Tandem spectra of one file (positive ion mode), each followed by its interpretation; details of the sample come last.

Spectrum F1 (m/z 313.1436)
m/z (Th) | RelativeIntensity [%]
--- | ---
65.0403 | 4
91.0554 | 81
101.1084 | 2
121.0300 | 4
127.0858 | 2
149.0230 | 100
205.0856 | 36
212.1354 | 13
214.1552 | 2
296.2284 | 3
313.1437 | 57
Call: Likely Benzyl butyl phthalate, CCCCOC(=O)c1ccccc1C(=O)OCc1ccccc1 or a close isomer (C19H20O4, [M+H]+). This scan alone may not settle the call. RT 297 s.
Structure candidates for C19H20O4 [M+H]+, most likely first: Benzyl butyl phthalate, CCCCOC(=O)c1ccccc1C(=O)OCc1ccccc1, p=0.80; something else, p=0.20

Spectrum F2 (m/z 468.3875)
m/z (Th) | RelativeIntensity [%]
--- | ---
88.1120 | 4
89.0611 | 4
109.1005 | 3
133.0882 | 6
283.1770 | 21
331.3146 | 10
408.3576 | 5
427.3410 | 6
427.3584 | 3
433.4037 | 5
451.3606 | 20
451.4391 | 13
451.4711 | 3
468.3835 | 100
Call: Neutral losses: NH3 to 451.3606. Low-mass fragments fit 109.1005 C8H13+, 88.1120 C5H14N+. RT 298 s.

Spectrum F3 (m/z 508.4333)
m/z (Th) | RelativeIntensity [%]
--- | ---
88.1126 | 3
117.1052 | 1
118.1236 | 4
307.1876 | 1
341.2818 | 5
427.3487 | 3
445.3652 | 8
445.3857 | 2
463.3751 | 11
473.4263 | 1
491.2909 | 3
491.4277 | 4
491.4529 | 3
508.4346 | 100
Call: Neutral losses: C2H7N to 463.3751. Low-mass fragments fit 88.1126 C5H14N+. RT 298 s.

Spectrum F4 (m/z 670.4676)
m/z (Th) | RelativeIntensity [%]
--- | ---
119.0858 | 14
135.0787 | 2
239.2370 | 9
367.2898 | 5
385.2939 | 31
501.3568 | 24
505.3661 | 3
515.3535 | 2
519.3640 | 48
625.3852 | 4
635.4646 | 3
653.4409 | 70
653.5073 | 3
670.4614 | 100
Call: Neutral losses: NH3 to 653.4409. Low-mass fragments fit 119.0858 C9H11+. RT 298 s.

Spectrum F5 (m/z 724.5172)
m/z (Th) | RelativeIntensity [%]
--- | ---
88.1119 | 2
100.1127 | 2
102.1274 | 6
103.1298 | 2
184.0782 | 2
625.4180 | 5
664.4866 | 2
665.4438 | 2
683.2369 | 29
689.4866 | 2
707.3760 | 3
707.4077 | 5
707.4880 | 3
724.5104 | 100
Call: Low-mass fragments fit 102.1274 C6H16N+, 100.1127 C6H14N+, 88.1119 C5H14N+. RT 299 s.

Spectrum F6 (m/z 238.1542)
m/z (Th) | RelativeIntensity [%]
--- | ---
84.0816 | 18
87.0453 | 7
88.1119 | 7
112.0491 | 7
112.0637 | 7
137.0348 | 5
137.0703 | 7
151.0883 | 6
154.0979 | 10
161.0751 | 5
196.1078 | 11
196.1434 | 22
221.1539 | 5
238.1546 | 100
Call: Neutral losses: C2H2O to 196.1434, C3H6 to 196.1078. Tentative composition C12H20N3O2+. This scan alone may not settle the call. RT 300 s.

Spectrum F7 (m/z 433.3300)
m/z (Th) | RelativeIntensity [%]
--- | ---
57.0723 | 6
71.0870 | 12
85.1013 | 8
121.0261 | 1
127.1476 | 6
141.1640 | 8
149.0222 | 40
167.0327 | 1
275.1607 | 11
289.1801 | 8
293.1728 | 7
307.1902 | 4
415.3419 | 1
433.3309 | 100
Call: The ion is C27H45O4+. This scan alone may not settle the call. RT 301 s.

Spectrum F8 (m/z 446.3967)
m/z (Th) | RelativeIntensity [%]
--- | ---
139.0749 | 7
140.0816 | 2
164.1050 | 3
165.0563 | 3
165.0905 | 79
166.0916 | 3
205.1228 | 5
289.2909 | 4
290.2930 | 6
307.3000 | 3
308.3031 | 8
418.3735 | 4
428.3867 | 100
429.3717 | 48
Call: Neutral losses: NH3 to 429.3717, H2O to 428.3867. Tentative formulas, best first: C29H52NO2+ 0.89. If right, neutral C29H51NO2, [M+H]+. RT 301 s.

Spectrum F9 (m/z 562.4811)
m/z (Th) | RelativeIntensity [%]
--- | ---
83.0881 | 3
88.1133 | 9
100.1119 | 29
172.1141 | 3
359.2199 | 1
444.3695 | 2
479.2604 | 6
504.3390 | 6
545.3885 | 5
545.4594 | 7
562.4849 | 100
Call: Low-mass fragments fit 100.1119 C6H14N+. Tentative formulas, best first: C35H64NO4+ 0.24. RT 301 s.

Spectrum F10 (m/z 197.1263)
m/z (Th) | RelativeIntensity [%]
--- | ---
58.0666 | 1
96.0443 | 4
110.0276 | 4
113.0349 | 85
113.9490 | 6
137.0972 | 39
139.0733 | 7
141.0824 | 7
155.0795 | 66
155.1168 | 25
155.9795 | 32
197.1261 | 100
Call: Neutral losses: C2H2O to 155.1168, C3H6 to 155.0795. RT 302 s.

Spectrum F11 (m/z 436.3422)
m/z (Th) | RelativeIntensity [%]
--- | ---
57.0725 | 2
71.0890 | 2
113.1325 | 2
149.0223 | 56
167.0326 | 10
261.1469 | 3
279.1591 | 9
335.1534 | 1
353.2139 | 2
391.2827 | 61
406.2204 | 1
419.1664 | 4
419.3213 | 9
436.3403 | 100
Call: The ion is C26H46NO4+. This scan alone may not settle the call. RT 302 s.

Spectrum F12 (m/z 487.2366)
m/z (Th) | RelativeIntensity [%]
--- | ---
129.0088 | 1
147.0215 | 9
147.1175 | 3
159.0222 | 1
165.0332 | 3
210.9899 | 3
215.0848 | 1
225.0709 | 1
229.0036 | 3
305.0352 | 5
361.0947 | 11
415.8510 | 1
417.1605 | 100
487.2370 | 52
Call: Likely formula C24H40O6P2 ([M+H]+, ion C24H41O6P2+). RT 305 s.
Structure candidates for C24H40O6P2 [M+H]+, most likely first: CC(C)(C)COP1OCC2(CO1)COP(Oc1ccc(C(C)(C)C)cc1C(C)(C)C)OC2 (in silico), p=0.20; something else, p=0.80

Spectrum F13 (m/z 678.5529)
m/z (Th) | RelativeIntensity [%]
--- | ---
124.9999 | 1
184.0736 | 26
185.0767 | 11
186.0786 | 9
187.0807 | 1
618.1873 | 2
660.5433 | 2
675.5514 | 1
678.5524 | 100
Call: Tentative formulas, best first: C36H77N3O6P+ 0.61. If right, neutral C36H76N3O6P, [M+H]+. RT 305 s.

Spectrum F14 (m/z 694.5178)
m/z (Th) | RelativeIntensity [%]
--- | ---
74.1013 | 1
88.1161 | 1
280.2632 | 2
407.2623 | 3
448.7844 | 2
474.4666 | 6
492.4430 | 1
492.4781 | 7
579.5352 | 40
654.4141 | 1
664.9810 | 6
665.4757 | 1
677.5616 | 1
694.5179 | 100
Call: Tentative formulas, best first: C39H72N3O5S+ 0.17. RT 306 s.

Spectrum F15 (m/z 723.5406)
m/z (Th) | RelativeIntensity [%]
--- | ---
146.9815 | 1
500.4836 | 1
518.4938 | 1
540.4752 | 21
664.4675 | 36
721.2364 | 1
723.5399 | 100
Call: Neutral losses: C3H9N to 664.4675. Tentatively the lipid SM 34:2;O2 (C39H77N2O6P, [M+Na]+). RT 313 s.

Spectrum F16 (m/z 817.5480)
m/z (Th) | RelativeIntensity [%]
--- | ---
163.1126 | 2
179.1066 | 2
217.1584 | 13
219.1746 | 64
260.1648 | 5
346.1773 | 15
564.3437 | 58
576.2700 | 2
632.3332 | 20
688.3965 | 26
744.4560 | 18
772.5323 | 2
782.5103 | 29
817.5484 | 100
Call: Neutral losses: H2O + NH3 to 782.5103. Likely formula C48H69N3O7 ([M+NH4]+, ion C48H73N4O7+). RT 316 s.
Structure candidates for C48H69N3O7 [M+NH4]+, most likely first: CC(C)(C)c1cc(Cn2c(=O)n(Cc3cc(C(C)(C)C)c(O)c(C(C)(C)C)c3)c(=O)n(C(O)c3cc(C(C)(C)C)c(O)c(C(C)(C)C)c3)c2=O)cc(C(C)(C)C)c1O (in silico), p=0.12; CC(C)(C)c1cc(Cn2c(=O)n(Cc3cc(C(C)(C)C)c(O)c(C(C)(C)C)c3)c(=O)n(Cc3cc(C(C)(C)C)c(O)c(C(C)(C)CO)c3)c2=O)cc(C(C)(C)C)c1O (in silico), p=0.04; something else, p=0.84

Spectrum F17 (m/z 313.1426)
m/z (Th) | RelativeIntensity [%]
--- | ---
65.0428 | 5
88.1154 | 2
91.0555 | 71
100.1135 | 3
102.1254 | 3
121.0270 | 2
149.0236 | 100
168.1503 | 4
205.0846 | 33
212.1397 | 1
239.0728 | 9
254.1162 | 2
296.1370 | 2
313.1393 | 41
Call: The ion is C19H21O4+. This scan alone may not settle the call. RT 323 s.

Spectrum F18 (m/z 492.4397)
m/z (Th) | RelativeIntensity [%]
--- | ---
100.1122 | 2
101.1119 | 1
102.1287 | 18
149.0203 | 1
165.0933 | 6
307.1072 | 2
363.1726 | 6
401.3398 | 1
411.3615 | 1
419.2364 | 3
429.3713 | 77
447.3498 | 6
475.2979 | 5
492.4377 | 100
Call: Tentative formulas, best first: C31H58NO3+ 0.21. RT 326 s.

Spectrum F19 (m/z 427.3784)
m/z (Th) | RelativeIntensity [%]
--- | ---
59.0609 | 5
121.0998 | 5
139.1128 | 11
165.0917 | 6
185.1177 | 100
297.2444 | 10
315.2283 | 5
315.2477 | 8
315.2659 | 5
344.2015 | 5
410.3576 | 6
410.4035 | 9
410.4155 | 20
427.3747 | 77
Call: Low-mass fragments fit 165.0917 C10H13O2+, 59.0609 C2H7N2+. Tentative formulas, best first: C26H51O4+ 0.14. RT 328 s.

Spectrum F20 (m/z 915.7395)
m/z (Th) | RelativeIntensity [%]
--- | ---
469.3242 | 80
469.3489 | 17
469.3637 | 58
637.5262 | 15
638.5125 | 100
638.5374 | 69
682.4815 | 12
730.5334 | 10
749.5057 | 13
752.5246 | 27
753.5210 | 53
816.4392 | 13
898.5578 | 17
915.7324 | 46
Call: Tentative composition C58H100NaO6+. This scan alone may not settle the call. RT 330 s.

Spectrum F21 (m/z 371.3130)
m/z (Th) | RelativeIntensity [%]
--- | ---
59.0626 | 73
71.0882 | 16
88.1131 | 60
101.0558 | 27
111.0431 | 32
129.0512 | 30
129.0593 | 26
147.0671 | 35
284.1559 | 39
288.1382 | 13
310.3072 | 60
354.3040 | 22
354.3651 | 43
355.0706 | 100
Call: Tentative composition C22H43O4+. This scan alone may not settle the call. RT 330 s.

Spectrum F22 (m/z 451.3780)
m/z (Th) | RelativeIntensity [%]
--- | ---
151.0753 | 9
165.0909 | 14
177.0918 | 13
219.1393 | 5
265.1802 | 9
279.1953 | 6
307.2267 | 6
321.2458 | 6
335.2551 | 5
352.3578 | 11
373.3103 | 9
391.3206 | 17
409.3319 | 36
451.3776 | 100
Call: Neutral losses: C3H6 to 409.3319. Tentative composition C28H51O4+. This scan alone may not settle the call. RT 330 s.

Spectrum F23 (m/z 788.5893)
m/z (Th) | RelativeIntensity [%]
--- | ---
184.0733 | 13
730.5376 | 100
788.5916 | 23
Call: Fragment formulas: 730.5376 C40H77NO8P+, 184.0733 C5H15NO4P+. Tentative composition C42H83N3O8P+. RT 331 s.
Structure candidates for C42H82N3O8P [M+H]+, most likely first: CCCCCCCCCCCCCCCC(=O)OCC(COP(=O)([O-])OCC[N+](C)(C)C)OC(=O)CCCCCCCCCCCCC1(CCCC)N=N1, p=0.14; CCCCCCCCCCCCCCCCCC(=O)OCC(COP(=O)([O-])OCC[N+](C)(C)C)OC(=O)CCCCCCCCCCC1(CCCC)N=N1, p=0.05; CCCCCCCCCCCCCCCCCC(=O)OCC(COP(=O)([O-])OCC[N+](C)(C)C)OC(=O)CCCCC1(CCCCCCCCCC)N=N1, p=0.03; something else, p=0.78

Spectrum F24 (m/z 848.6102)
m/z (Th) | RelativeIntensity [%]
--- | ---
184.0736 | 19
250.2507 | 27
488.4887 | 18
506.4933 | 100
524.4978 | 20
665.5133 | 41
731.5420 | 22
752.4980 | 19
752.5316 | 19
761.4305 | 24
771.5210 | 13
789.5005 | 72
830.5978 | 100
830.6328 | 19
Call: Tentative composition C45H86NO13+. This scan alone may not settle the call. RT 332 s.

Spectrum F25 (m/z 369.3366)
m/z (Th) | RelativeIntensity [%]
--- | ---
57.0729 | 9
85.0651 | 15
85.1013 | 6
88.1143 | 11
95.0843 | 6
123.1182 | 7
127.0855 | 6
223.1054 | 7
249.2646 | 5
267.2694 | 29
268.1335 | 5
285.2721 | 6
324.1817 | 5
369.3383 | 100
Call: Tentative composition C23H45O3+. This scan alone may not settle the call. RT 333 s.

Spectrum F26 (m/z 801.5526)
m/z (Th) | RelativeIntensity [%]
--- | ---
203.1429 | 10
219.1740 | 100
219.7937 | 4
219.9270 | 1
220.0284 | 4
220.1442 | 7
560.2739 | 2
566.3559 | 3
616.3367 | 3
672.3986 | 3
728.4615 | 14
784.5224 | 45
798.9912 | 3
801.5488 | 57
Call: Fragment formulas: 784.5224 C48H70N3O6+, 219.1740 C15H23O+. Tentatively Irganox 3114, CC(C)(C)c1cc(Cn2c(=O)n(Cc3cc(C(C)(C)C)c(O)c(C(C)(C)C)c3)c(=O)n(Cc3cc(C(C)(C)C)c(O)c(C(C)(C)C)c3)c2=O)cc(C(C)(C)C)c1O (C48H69N3O6, [M+NH4]+). Class: Benzene and substituted derivatives. RT 334 s.
Structure candidates for C48H69N3O6 [M+NH4]+, most likely first: Irganox 3114, CC(C)(C)c1cc(Cn2c(=O)n(Cc3cc(C(C)(C)C)c(O)c(C(C)(C)C)c3)c(=O)n(Cc3cc(C(C)(C)C)c(O)c(C(C)(C)C)c3)c2=O)cc(C(C)(C)C)c1O, p=0.66; something else, p=0.34

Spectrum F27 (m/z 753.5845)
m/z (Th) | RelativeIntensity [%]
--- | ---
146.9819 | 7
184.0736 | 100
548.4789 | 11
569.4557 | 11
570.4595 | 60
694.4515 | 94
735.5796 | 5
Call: Tentative composition C43H82N2O6P+. This scan alone may not settle the call. RT 336 s.

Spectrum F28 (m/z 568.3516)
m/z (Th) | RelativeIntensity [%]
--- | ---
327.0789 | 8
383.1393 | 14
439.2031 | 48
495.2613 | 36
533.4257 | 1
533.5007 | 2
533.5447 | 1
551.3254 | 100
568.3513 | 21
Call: Neutral losses: NH3 to 551.3254. Tentative formulas, best first: C27H56NO7P2+ 0.48. RT 338 s.

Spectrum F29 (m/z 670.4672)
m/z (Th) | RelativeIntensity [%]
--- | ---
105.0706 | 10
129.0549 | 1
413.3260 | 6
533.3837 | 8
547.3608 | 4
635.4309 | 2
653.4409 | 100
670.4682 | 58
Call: Neutral losses: NH3 to 653.4409. Tentative composition C40H64NO7+. RT 341 s.

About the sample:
Run type: pooled QC
Method: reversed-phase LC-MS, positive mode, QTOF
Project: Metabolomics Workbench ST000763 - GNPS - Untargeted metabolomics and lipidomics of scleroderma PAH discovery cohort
